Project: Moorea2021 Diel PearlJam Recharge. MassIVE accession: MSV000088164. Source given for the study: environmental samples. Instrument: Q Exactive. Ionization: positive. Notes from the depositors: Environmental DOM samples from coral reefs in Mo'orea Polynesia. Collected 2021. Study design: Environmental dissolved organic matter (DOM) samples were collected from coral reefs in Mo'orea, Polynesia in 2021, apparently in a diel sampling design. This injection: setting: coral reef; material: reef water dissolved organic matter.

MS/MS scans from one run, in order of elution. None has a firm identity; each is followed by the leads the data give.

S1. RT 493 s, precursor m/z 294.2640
strong (>30%): 115.1119 [C7H15O+ loss of C8H21NO3] 171.1380 173.1538 249.2063 [C13H29O4+ loss of C2H7N]
medium (5-30%): 80.9477 83.0857 [C6H11+] 89.0599 95.0855 [C7H11+ loss of C8H25NO4] 97.1014 [C7H13+ loss of C8H23NO4] 101.0962 [C6H13O+ loss of C9H23NO3] 103.0391 [C4H7O3+ loss of C11H29NO] 109.1014 [C8H13+ loss of C7H23NO4] 115.0754 [C6H11O2+ loss of C9H25NO2] 117.0911 [C6H13O2+ loss of C9H23NO2] 157.0497 165.0909 177.1123 259.1335 277.1438
weak (<5%): 76.0296 79.1080 81.0700 [C6H9+] 85.0648 [C5H9O+] 90.9768 93.0704 99.0439 [C5H7O2+ loss of C10H29NO2] 107.0697 [C4H11O3+ loss of C11H25NO] 107.0855 [C8H11+ loss of C7H25NO4] 121.1012 137.0953 141.0891 149.1320 [C11H17+ loss of C4H19NO4] 175.1323 231.1383 259.1741 277.2379 [C15H33O4+ loss of NH3]
What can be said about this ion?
C15H36NO4+; most likely C15H32O4 as [M+NH4]+. No structure assigned.
Chance of each structure for C15H32O4 [M+NH4]+: 1-[2-[2-(2-ethoxypropoxy)propoxy]propoxy]butane, CCCCOCC(C)OCC(C)OCC(C)OCC, p=11%; not listed, p=89%

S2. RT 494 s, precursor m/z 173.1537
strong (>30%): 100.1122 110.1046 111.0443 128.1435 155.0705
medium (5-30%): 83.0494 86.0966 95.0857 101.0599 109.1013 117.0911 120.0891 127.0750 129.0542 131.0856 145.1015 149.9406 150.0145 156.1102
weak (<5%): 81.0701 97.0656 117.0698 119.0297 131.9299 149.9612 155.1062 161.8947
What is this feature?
Losses from the precursor: C4H8 to 117.0911. By mass alone: 128.1435 C8H18N+, 117.0911 C6H13O2+, 101.0599 C5H9O2+, 100.1122 C6H14N+. No formula scored well. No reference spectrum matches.

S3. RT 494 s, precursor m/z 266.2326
strong (>30%): 115.1119 [C7H15O+ loss of C6H17NO3] 117.0911 [C6H13O2+ loss of C7H19NO2] 173.1538 [C10H21O2+ loss of C3H11NO2] 249.2063 [C13H29O4+ loss of NH3]
medium (5-30%): 75.1001 97.1012 [C7H13+ loss of C6H19NO4] 101.0962 [C6H13O+ loss of C7H19NO3] 137.0601
weak (<5%): 111.0442 115.0754 143.0705 155.0701 161.0812 173.0809 187.0968 193.1420 217.1074 231.1957
Best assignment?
[M+NH4]+ of C13H28O4; best candidate, uncertain: Tri(propylene glycol) butyl ether, CCCCOCC(C)OCC(C)OCC(C)O. Likely class: Organooxygen compounds.
Chance of each structure for C13H28O4 [M+NH4]+: Tri(propylene glycol) butyl ether, CCCCOCC(C)OCC(C)OCC(C)O, p=70%; 3-[3-(3-butoxypropoxy)propoxy]propan-1-ol, CCCCOCCCOCCCOCCCO, p=8%; not listed, p=22%

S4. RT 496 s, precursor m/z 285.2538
strong (>30%): 170.1539 [C10H20NO+ loss of C6H13NO] 198.1490 [C11H20NO2+ loss of C5H13N]
medium (5-30%): 79.0546 [C6H7+] 80.9482 85.0650 [C5H9O+] 88.1123 [C5H14N+ loss of C11H19NO2] 93.0699 [C7H9+ loss of C9H24N2O2] 95.0857 [C7H11+ loss of C9H22N2O2] 97.0652 [C6H9O+ loss of C10H24N2O] 99.0444 [C5H7O2+ loss of C11H26N2] 100.0476 107.0854 [C8H11+ loss of C8H22N2O2] 109.0651 [C7H9O+ loss of C9H24N2O] 109.1013 [C8H13+ loss of C8H20N2O2] 111.0805 [C7H11O+ loss of C9H22N2O] 121.1014 [C9H13+ loss of C7H20N2O2] 125.0964 [C8H13O+ loss of C8H20N2O] 127.0754 [C7H11O2+ loss of C9H22N2] 133.1016 [C10H13+ loss of C6H20N2O2] 197.1656 [C11H21N2O+ loss of C5H12O] 207.1382 225.1275 231.1393 240.2316 [C15H30NO+ loss of CH3NO] 249.1471 250.1507 267.1388 268.1642 285.2518 [precursor]
weak (<5%): 83.0858 [C6H11+] 167.1081 183.1170 240.1954 [C14H26NO2+ loss of C2H7N]
What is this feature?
Best ion formula, uncertain: C16H33N2O2+. Another ion of the same compound would help confirm this.

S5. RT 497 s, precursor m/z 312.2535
strong (>30%): 231.1747 [C16H23O+ loss of C2H11NO2] 249.1852 [C16H25O2+ loss of C2H9NO]
medium (5-30%): 95.0492 [C6H7O+] 95.0857 [C7H11+] 119.0857 [C9H11+ loss of C9H23NO3] 133.1014 [C10H13+ loss of C8H21NO3] 189.1641 191.1434 207.1745 [C14H23O+ loss of C4H11NO2] 267.1954 [C16H27O3+ loss of C2H7N]
weak (<5%): 93.0701 99.0442 105.0701 107.0856 109.0649 109.1016 [C8H13+] 111.0807 [C7H11O+] 121.0652 121.1014 [C9H13+ loss of C9H21NO3] 123.1166 129.0912 147.1172 149.0966 149.1335 171.1167 173.1328 175.1119 195.1020 203.1793 251.1664 277.1439 277.1809 295.1547
Identity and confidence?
C18H34NO3+; most likely C18H30O3 as [M+NH4]+. No structure assigned.

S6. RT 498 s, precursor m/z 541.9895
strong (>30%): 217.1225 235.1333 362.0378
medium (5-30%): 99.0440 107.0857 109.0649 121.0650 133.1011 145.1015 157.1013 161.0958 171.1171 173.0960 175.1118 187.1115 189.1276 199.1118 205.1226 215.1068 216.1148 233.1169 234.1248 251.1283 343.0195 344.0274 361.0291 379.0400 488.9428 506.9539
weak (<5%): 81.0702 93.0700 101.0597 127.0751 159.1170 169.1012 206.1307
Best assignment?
By mass alone: 171.1171 C13H15+, 157.1013 C12H13+, 145.1015 C11H13+, 133.1011 C10H13+, 121.0650 C8H9O+, 109.0649 C7H9O+, 107.0857 C8H11+, 99.0440 C5H7O2+. No formula scored well. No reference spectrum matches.

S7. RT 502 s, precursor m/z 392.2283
strong (>30%): 141.0911 [C8H13O2+] 217.1073 [C10H17O5+ loss of C8H17NO3]
medium (5-30%): 87.0441 [C4H7O2+] 111.0442 [C6H7O2+] 113.0596 [C6H9O2+] 149.0236 [C8H5O3+] 150.0271 155.0704 [C8H11O3+] 173.0809 [C8H13O4+] 313.1646 [C16H25O6+ loss of C2H9NO2]
weak (<5%): 83.0495 99.0442 101.0600 129.0549 187.0967 199.0966 375.2073
What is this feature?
C18H34NO8+; most likely C18H30O8 as [M+NH4]+. No structure assigned.

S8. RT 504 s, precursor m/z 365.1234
strong (>30%): 155.0704 [C8H11O3+] 217.1073 [C10H17O5+ loss of C8H4O3]
medium (5-30%): 83.0491 [C5H7O+] 83.0857 [C6H11+] 87.0442 [C4H7O2+] 89.0598 [C4H9O2+] 97.1012 [C7H13+] 111.0441 [C6H7O2+] 133.0858 [C6H13O3+] 173.0811 [C8H13O4+ loss of C10H8O4] 195.1231 199.0959 [C10H15O4+ loss of C8H6O4]
weak (<5%): 75.8738 80.9480 85.0652 93.0699 94.9204 127.0750 245.1182 347.1865
What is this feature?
C18H21O8+; most likely C18H20O8 as [M+H]+. No structure assigned.
Chance of each structure for C18H20O8 [M+H]+: O=C1CCCCC(=O)OCCOC(=O)c2cccc(c2)C(=O)OCCO1, p=18%; O=C1CCCCC(=O)OCCOC(=O)c2ccccc2C(=O)OCCO1 (in silico), p=7%; not listed, p=75%

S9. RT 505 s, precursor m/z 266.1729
strong (>30%): 266.1726 [precursor]
medium (5-30%): 75.1001 111.0440 [C6H7O2+ loss of C7H18NNaO] 115.0755 [C6H11O2+ loss of C7H14NNaO] 115.1117 [C7H15O+ loss of C6H10NNaO2] 129.0547 [C6H9O3+ loss of C7H16NNa] 143.0706 [C7H11O3+ loss of C6H14NNa] 161.0811 173.1541 [C10H21O2+ loss of C3H4NNaO] 187.0964 191.1068 217.1076
weak (<5%): 75.0933 75.9030 83.0494 [C5H7O+ loss of C8H18NNaO2] 117.0911 [C6H13O2+ loss of C7H12NNaO] 134.1174 [C6H16NO2+ loss of C7H9NaO] 155.0704 [C8H11O3+ loss of C5H14NNa] 173.0809 193.1416 221.1531 249.2071
Which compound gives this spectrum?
Best ion formula, uncertain: C13H25NNaO3+. Another ion of the same compound would help confirm this.

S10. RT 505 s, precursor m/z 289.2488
strong (>30%): 212.1647 [C12H22NO2+ loss of C3H11NO]
medium (5-30%): 81.0701 [C6H9+] 90.9768 95.0856 [C7H11+ loss of C8H22N2O3] 97.1013 [C7H13+ loss of C8H20N2O3] 105.0700 [C8H9+ loss of C7H24N2O3] 107.0855 [C8H11+ loss of C7H22N2O3] 121.1010 [C9H13+ loss of C6H20N2O3] 125.0959 [C8H13O+ loss of C7H20N2O2] 149.1326 [C11H17+ loss of C4H16N2O3] 166.1589 167.1434 171.1181 191.1792 [C14H23+ loss of CH10N2O3] 209.1898 [C14H25O+ loss of CH8N2O2] 220.9345 244.1911 [C13H26NO3+ loss of C2H7N] 244.2271 [C14H30NO2+ loss of CH3NO] 245.1749 271.1319
weak (<5%): 83.0858 [C6H11+] 109.1015 [C8H13+ loss of C7H20N2O3] 135.0809 153.0913 169.1012 183.1169 184.1696 185.1327 194.1541 [C12H20NO+ loss of C3H13NO2] 213.1483 217.1581 226.1806 [C13H24NO2+ loss of C2H9NO] 227.1989 229.1238 243.1395 271.1700
What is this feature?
Best ion formula, uncertain: C15H33N2O3+.

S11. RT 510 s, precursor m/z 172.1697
strong (>30%): 172.1696 [precursor]
medium (5-30%): 116.1070 [C6H14NO+ loss of C4H8] 130.1590 [C8H20N+ loss of C2H2O]
What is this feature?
C10H22NO+; most likely C10H21NO as [M+H]+. No structure assigned. Likely class: Carboxylic acids and derivatives.
Chance of each structure for C10H21NO [M+H]+: N,N-Dibutylacetamide, CCCCN(CCCC)C(C)=O, p=39%; not listed, p=61%

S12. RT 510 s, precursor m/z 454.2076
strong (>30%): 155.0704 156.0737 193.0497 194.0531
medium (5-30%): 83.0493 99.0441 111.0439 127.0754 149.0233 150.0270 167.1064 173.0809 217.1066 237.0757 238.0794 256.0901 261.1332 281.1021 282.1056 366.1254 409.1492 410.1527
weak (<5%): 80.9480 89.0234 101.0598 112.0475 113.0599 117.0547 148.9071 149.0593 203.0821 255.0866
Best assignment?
Losses from the precursor: C2H7N to 409.1492. By mass alone: 155.0704 C8H11O3+, 127.0754 C7H11O2+, 99.0441 C5H7O2+, 83.0493 C5H7O+. No formula scored well. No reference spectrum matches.

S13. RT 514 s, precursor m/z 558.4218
strong (>30%): 117.0911 [C6H13O2+] 175.1331 [C9H19O3+]
medium (5-30%): 99.0806 [C6H11O+] 101.0964 [C6H13O+] 115.0755 [C6H11O2+] 233.1750 [C12H25O4+] 541.3958 [C27H57O10+ loss of NH3]
weak (<5%): 85.0647 87.0443 89.0596 97.0650 99.0445 [C5H7O2+] 144.8951 291.2171 471.7236
What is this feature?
[M+NH4]+ of C27H56O10; best candidate, uncertain: PPG (9), CC(O)COC(C)COC(C)COC(C)COC(C)COC(C)COC(C)COC(C)COC(C)CO. Likely class: Organooxygen compounds.
Chance of each structure for C27H56O10 [M+NH4]+: PPG (9), CC(O)COC(C)COC(C)COC(C)COC(C)COC(C)COC(C)COC(C)COC(C)CO, p=67%; not listed, p=33%

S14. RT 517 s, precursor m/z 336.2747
strong (>30%): 229.1438
medium (5-30%): 81.0701 [C6H9+] 89.0599 95.0857 [C7H11+] 97.1013 [C7H13+] 109.1013 [C8H13+] 111.1170 [C8H15+] 125.0963 [C8H13O+] 131.1068 [C7H15O2+] 151.0966 [C6H15O4+ loss of C11H23NO] 151.1483 [C11H19+ loss of C6H19NO5] 169.1589 [C11H21O+ loss of C6H17NO4] 171.1018 [C9H15O3+ loss of C8H23NO2] 189.1122 243.1594 319.2488 [C17H35O5+ loss of NH3]
weak (<5%): 83.0858 85.0650 107.0854 133.0860 211.1326 213.1494 301.2015 301.2382
Best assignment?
Best ion formula, uncertain: C17H38NO5+.

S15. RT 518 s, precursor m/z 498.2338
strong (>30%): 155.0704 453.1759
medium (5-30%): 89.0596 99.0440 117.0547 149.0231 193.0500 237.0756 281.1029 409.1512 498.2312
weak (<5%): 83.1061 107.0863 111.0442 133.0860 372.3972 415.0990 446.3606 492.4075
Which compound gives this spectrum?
Losses from the precursor: C2H7N to 453.1759. Tentative formulas, best first: C24H36NO10+ 0.81. Under C24H36NO10+: peaks explained: 453.1759 C22H29O10+, 409.1512 C20H25O9+, 281.1029 C14H17O6+, 237.0756 C12H13O5+, 193.0500 C10H9O4+, 155.0704 C8H11O3+, 149.0231 C8H5O3+, 117.0547 C5H9O3+, 99.0440 C5H7O2+, 89.0596 C4H9O2+. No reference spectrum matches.

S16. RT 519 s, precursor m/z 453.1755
strong (>30%): 155.0704 [C8H11O3+] 193.0496 [C10H9O4+] 237.0759 [C12H13O5+] 453.1758 [precursor]
medium (5-30%): 83.0494 [C5H7O+] 111.0442 [C6H7O2+] 127.0754 [C7H11O2+] 149.0235 [C8H5O3+] 255.0865 [C12H15O6+ loss of C10H14O4] 281.1022 [C14H17O6+ loss of C8H12O4] 409.1496 [C20H25O9+ loss of C2H4O]
weak (<5%): 113.0597 [C6H9O2+] 129.0546 365.1231
Which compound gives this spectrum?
Best ion formula, uncertain: C22H29O10+. Likely class: Carboxylic acids and derivatives.
